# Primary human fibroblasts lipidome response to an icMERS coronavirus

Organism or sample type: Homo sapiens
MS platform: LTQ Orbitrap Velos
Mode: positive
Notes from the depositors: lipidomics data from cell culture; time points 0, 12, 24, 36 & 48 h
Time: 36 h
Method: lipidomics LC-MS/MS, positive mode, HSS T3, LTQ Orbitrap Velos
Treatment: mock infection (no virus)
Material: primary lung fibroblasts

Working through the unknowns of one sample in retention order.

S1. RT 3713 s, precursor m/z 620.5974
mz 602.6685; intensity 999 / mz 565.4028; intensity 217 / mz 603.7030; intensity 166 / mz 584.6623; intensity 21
Likely inorganic or metal-containing ion.

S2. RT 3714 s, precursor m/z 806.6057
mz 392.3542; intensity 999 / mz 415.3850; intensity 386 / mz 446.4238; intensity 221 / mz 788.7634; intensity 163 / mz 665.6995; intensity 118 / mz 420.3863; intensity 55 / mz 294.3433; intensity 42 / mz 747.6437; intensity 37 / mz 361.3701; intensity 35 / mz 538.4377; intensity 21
Best ion formula, uncertain: C47H85NO7P+.

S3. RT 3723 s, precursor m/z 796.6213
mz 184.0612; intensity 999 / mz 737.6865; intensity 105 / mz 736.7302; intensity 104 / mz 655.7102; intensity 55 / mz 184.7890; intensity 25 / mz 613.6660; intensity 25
Best ion formula, uncertain: C46H87NO7P+. This scan alone may not settle the call.
Peak formulas, by exact mass: 184.0612 C8H10NO4+
